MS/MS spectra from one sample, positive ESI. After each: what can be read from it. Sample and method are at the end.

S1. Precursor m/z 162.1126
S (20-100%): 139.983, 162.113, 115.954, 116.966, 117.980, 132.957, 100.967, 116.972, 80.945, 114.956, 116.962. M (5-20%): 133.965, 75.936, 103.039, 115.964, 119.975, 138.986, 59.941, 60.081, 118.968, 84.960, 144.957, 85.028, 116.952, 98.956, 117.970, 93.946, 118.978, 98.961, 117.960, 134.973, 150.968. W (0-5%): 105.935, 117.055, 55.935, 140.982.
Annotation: Composition C7H16NO3+; not identified further. Some main peaks are unassigned, so the spectrum may be mixed. Eluted at 0.3 min.

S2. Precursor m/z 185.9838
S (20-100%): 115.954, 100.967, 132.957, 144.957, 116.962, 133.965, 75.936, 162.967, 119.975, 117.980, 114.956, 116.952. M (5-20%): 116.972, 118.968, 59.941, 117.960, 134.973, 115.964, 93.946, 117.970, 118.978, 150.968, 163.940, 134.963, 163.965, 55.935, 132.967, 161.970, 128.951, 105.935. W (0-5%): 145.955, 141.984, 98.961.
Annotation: Reads as inorganic or metal-containing ion. Eluted at 0.2 min.

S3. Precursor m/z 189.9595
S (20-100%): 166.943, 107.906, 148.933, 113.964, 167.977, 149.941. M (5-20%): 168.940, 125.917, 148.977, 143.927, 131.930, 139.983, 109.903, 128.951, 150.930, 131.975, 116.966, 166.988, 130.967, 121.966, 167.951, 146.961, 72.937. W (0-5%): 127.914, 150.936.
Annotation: Reads as inorganic or metal-containing ion. Eluted at 0.3 min.

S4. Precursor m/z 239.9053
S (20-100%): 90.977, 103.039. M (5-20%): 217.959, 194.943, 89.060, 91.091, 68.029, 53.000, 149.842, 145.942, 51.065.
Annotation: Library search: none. Formula: undetermined. Eluted at 0.2 min.

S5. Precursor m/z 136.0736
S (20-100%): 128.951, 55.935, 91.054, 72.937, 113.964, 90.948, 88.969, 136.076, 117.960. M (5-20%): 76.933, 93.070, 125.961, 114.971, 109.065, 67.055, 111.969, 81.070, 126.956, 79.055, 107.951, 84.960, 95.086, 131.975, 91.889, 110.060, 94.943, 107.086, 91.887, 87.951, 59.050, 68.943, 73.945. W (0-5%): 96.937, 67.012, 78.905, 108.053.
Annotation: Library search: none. Formula: undetermined. Eluted at 0.0 min.

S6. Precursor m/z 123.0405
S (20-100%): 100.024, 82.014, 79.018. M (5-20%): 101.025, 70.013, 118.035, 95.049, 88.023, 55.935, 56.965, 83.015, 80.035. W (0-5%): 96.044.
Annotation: Reads as magnesium adduct ion (MgC4H7N2O+). Eluted at 0.2 min.

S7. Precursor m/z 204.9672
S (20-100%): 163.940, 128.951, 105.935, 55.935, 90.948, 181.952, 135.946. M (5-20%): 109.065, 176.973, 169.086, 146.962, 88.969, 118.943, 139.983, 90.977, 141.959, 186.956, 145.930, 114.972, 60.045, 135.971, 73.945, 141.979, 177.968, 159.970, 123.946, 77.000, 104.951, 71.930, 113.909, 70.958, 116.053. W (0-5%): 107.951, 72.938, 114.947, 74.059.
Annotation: Reads as inorganic or metal-containing ion. Eluted at 0.8 min.

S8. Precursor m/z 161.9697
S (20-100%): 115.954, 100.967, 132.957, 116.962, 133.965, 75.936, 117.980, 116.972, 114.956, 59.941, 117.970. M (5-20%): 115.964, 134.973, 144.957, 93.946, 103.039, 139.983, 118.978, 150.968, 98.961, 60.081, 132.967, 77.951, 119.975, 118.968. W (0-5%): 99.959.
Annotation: Reads as inorganic or metal-containing ion. Eluted at 0.2 min.

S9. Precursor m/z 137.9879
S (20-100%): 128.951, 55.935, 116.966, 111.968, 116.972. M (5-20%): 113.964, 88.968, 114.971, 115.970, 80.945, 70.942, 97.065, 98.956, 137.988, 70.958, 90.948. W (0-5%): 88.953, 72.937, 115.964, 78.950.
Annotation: Reads as inorganic or metal-containing ion. Eluted at 0.9 min.

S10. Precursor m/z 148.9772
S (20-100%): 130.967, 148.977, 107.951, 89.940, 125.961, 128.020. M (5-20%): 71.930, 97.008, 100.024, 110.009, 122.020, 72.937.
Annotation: Reads as inorganic or metal-containing ion. Eluted at 0.9 min.

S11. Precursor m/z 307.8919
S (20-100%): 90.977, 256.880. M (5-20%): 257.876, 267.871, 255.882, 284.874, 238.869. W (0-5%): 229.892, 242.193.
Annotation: Reads as inorganic or metal-containing ion. Eluted at 0.2 min.

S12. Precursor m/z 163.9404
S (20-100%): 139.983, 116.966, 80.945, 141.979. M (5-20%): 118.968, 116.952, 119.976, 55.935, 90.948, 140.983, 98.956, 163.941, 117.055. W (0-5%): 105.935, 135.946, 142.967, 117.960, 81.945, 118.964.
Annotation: Reads as inorganic or metal-containing ion. Eluted at 0.4 min.

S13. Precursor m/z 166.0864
S (20-100%): 120.081 [C8H10N+ phenylalanine immonium], 84.960. M (5-20%): 121.084, 102.970. W (0-5%): 125.987, 143.997.
Annotation: Likely Phenylalanine, NC(Cc1ccccc1)C(=O)O (C9H11NO2, [M+H]+). This scan alone may not settle the call. Eluted at 0.5 min.
Chance of each structure for C9H11NO2 [M+H]+: Phenylalanine, NC(Cc1ccccc1)C(=O)O 83% | other 17%

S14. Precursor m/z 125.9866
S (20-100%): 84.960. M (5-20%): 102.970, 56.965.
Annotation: Reads as calcium adduct ion (CaC3H4NO2+). Eluted at 0.3 min.

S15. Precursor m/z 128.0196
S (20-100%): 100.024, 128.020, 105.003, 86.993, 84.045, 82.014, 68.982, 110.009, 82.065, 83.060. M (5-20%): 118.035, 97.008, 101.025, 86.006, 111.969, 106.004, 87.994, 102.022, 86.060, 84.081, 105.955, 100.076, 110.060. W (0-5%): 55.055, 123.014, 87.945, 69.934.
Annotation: Reads as magnesium adduct ion (MgC3H6NO3+). Eluted at 0.2 min.

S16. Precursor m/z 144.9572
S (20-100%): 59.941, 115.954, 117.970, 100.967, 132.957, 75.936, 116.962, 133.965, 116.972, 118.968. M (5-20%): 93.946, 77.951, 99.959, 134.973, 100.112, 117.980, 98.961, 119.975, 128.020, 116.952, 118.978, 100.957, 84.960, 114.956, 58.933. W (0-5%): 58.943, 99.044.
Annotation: Reads as inorganic or metal-containing ion. Eluted at 0.2 min.

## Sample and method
Instrument: Q Exactive
Study design: Untargeted metabolomics of human blood plasma, serum and stool samples from a multi-site research program.
This injection: run type: blank
Data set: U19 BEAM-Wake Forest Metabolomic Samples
Keywords: Serum, Plasma, Fecal
